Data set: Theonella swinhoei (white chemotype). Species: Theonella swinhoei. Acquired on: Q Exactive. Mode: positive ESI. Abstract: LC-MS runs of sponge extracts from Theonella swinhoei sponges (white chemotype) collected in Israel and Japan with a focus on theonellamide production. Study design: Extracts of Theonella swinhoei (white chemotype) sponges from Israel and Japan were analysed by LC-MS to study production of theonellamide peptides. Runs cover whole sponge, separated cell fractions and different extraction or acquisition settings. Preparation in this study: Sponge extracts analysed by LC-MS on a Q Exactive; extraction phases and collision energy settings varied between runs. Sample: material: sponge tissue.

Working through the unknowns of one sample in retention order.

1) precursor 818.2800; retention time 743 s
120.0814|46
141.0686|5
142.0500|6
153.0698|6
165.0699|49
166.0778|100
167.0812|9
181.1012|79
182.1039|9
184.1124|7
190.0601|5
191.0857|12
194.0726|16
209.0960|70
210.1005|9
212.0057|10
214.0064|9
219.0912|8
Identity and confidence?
Small ions: 142.0500 C6H8NO3+, 120.0814 C8H10N+. Commonly read as 120.0814 (phenylalanine immonium), though other structures fit.

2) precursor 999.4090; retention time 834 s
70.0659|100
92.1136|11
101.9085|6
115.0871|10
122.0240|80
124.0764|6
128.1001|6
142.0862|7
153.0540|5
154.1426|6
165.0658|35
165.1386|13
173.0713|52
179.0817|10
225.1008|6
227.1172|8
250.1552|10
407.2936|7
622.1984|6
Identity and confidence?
Small ions: 165.1386 C10H17N2+, 124.0764 C7H10NO+, 115.0871 C5H11N2O+, 70.0659 C4H8N+. Commonly read as 70.0659 (proline immonium), though other structures fit.

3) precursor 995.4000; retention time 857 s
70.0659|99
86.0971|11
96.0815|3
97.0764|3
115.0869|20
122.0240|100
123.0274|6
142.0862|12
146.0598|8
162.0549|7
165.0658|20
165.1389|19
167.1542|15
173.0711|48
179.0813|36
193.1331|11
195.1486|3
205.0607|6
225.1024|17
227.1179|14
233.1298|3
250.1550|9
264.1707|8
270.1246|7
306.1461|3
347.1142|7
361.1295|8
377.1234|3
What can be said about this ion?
Small ions: 167.1542 C10H19N2+, 165.1389 C10H17N2+, 115.0869 C5H11N2O+, 86.0971 C5H12N+, 70.0659 C4H8N+. Commonly read as 70.0659 (proline immonium), though other structures fit.

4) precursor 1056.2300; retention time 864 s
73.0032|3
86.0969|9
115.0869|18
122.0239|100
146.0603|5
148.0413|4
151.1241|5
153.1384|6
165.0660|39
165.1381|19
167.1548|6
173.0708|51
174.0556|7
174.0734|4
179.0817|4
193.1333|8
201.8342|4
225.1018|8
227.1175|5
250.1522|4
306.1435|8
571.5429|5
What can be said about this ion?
Small ions: 167.1548 C10H19N2+, 151.1241 C9H15N2+, 115.0869 C5H11N2O+, 86.0969 C5H12N+.

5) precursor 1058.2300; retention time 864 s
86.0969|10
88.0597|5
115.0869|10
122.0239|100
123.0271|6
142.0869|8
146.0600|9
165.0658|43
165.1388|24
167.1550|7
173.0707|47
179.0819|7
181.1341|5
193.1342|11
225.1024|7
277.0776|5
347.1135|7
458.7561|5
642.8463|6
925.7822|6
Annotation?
Small ions: 167.1550 C10H19N2+, 165.1388 C10H17N2+, 142.0869 C7H12NO2+, 115.0869 C5H11N2O+, 86.0969 C5H12N+.

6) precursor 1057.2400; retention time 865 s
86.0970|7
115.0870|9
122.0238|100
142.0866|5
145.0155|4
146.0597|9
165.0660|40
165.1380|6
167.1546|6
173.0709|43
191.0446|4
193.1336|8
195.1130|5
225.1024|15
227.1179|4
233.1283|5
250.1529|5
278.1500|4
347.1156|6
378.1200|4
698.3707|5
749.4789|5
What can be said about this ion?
Small ions: 167.1546 C10H19N2+, 115.0870 C5H11N2O+, 86.0970 C5H12N+.

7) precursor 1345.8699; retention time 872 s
134.1649|2
153.0524|9 C6H10NaO3+
167.0678|12 C7H12NaO3+
197.0781|20
211.0938|16
219.0987|10
249.1456|3
267.1573|4
281.1727|9 C14H26NaO4+
335.2201|17 C18H32NaO4+
349.1624|4 C17H26NaO6+
351.2523|4 C19H36NaO4+
363.1758|8 C27H23O+
379.2437|3
393.1910|3
407.2007|2
463.3036|11 C25H44NaO6+
464.3043|3
477.3222|2
481.3139|98
482.3166|32
483.3154|3
495.3291|100
496.3327|40
497.3323|4
553.6141|2
575.6101|2
1081.3375|2
Identity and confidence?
C73H126NaO20+; most likely C73H126O20 as [M+Na]+. No structure assigned.
Structure candidates for C73H126O20 [M+Na]+, most likely first: COC1CC(C)OC(CCC(C)C(O)C(C)C2OC(=O)C(C)=CCC(O)CC3C=CCC(CC(OC)C(C)C(O)CC(O)C(C)C(C(C)C(O)C(C)CCC4CC(OC)CC(C)O4)OC(=O)C(C)=CCC(O)CC4C=CCC(CC(OC)CC(O)CC(O)C2C)O4)O3)C1 (0.16); bistheonellide C, COC1CC(C)OC(CCC(C)C(O)C(C)C2OC(=O)C(C)=CCC(O)CC3C=CCC(CC(OC)C(C)C(O)CC(O)C(C)C(C(C)C(O)C(C)CCC4CC(OC)CC(C)O4)OC(=O)C(C)=CCC(O)CC4C=CCC(CC(O)C(C)C(O)CC(O)C2C)O4)O3)C1 (0.05); COC1CC(C)OC(CCC(C)C(O)C(C)C2CC(O)CC(O)C(C)C(OC)CC3CC=CC(CC(O)CC=C(C)C(=O)OC(C(C)C(O)C(C)CCC4CC(OC)CC(C)O4)C(C)C(O)CC(O)C(C)C(OC)CC4CC=CC(CC(O)CC=C(C)C(=O)O2)O4)O3)C1 (in silico) (0.04); not listed (0.75)

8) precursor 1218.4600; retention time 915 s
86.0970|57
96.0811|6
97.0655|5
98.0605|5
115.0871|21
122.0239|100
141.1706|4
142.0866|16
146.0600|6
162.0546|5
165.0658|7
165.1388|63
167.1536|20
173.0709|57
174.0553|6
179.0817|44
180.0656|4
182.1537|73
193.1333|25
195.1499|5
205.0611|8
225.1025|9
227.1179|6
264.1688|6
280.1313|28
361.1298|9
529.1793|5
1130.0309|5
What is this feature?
Small ions: 165.1388 C10H17N2+, 142.0866 C7H12NO2+, 115.0871 C5H11N2O+, 97.0655 C6H9O+, 96.0811 C6H10N+, 86.0970 C5H12N+. Commonly read as 86.0970 (leucine or isoleucine immonium), though other structures fit.

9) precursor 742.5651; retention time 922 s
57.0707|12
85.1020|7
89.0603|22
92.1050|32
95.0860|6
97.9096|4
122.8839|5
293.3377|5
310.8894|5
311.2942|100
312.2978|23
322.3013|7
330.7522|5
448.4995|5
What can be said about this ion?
C38H80NO12+; most likely C38H76O12 as [M+NH4]+. No structure assigned.

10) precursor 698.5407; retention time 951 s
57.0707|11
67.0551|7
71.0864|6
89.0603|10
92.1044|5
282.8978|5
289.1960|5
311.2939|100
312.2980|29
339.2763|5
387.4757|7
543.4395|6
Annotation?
Small ions: 89.0603 C4H9O2+, 71.0864 C5H11+, 67.0551 C5H7+, 57.0707 C4H9+.

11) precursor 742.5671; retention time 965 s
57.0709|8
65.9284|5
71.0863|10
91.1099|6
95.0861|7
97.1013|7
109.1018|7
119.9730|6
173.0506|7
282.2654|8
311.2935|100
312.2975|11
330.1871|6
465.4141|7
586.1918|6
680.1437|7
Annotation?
Best ion formula, uncertain: C38H80NO12+. A better scan would help confirm this.

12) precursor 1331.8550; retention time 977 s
167.0675|7
211.0940|9 C9H16NaO4+
217.2782|4
263.1608|6
281.1728|7 C14H26NaO4+
321.2037|8 C17H30NaO4+
330.8255|4
363.1763|6 C27H23O+
364.1826|7
481.3128|100 C34H41O2+
482.3171|61 C32H43NaO2+•
483.3205|15
553.5947|5
640.3053|5
684.8453|5
833.9532|5
Identity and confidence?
Best ion formula, uncertain: C72H124NaO20+.

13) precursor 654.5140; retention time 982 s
57.0707|5 C4H9+
69.0705|5 C5H9+
71.0863|6 C5H11+
72.9151|3
78.0764|3
83.0858|4
89.0605|17
92.1047|16
95.0859|8 C7H11+
109.1009|3
137.0000|4
147.0154|3
311.2945|100 C20H39O2+
312.2976|22
397.1432|4
Which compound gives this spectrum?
[M+NH4]+ of C34H68O10; probably CCCCCCCCCCCCCCCCCC(=O)OCCOCCOCCOCCOCCOCCOCCOCCO or a near isomer. Class: Fatty Acyls.
Structure candidates for C34H68O10 [M+NH4]+, most likely first: CCCCCCCCCCCCCCCCCC(=O)OCCOCCOCCOCCOCCOCCOCCOCCO (0.71); not listed (0.29)

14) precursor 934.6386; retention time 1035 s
83.0497|14 C5H7O+
107.0496|60 C7H7O+
149.0597|10 C9H9O2+
163.1118|100 C11H15O+
164.1151|7
171.0808|6 C12H11O+
184.0732|11 C9H12O4+•
219.1742|46
415.1743|11
525.1757|6 C28H29O10+
610.4182|6
What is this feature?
[M+NH4]+ of C56H84O10; a weak lead is CC(C)(C)c1cc(CCC(=O)OCC(CO)(COC(=O)CCc2cc(C(C)(C)C)c(O)c(C(C)(C)C)c2)COC(=O)CCc2cc(C(C)(C)C)c(O)c(C(C)(C)C)c2)cc(C(C)(C)C)c1O or something close to it. Class: Benzene and substituted derivatives.
Structure candidates for C56H84O10 [M+NH4]+, most likely first: CC(C)(C)c1cc(CCC(=O)OCC(CO)(COC(=O)CCc2cc(C(C)(C)C)c(O)c(C(C)(C)C)c2)COC(=O)CCc2cc(C(C)(C)C)c(O)c(C(C)(C)C)c2)cc(C(C)(C)C)c1O (0.35); not listed (0.65)

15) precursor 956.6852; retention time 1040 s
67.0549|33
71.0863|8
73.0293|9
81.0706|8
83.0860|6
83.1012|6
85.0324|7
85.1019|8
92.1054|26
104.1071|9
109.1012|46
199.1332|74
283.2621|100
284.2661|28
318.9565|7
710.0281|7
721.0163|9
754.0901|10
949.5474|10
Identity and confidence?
Small ions: 109.1012 C8H13+, 104.1071 C5H14NO+, 85.1019 C6H13+, 83.0860 C6H11+, 81.0706 C6H9+, 73.0293 C3H5O2+, 71.0863 C5H11+, 67.0549 C5H7+.

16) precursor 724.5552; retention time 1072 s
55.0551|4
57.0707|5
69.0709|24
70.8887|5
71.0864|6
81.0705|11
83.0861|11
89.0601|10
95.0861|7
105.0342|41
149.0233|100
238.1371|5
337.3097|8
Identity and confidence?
Small ions: 95.0861 C7H11+, 89.0601 C4H9O2+, 83.0861 C6H11+, 81.0705 C6H9+, 71.0864 C5H11+, 57.0707 C4H9+.

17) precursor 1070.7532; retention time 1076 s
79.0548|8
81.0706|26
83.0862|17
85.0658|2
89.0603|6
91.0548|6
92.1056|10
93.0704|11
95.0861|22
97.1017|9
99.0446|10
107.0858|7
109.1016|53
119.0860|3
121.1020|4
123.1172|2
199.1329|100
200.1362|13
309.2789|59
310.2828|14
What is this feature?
Small ions: 109.1016 C8H13+, 107.0858 C8H11+, 99.0446 C5H7O2+, 97.1017 C7H13+, 95.0861 C7H11+, 93.0704 C7H9+, 91.0548 C7H7+, 89.0603 C4H9O2+, 83.0862 C6H11+, 81.0706 C6H9+, 79.0548 C6H7+.

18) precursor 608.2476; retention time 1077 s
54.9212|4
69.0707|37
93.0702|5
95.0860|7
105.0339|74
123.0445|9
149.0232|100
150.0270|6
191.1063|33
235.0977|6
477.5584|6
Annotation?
Small ions: 123.0445 C7H7O2+, 95.0860 C7H11+, 69.0707 C5H9+.

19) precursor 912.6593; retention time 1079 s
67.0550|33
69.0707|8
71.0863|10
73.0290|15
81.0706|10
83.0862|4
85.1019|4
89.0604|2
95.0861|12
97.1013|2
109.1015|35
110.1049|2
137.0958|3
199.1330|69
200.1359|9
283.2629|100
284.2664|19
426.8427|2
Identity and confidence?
Small ions: 109.1015 C8H13+, 95.0861 C7H11+, 81.0706 C6H9+, 73.0290 C3H5O2+, 71.0863 C5H11+, 69.0707 C5H9+, 67.0550 C5H7+.
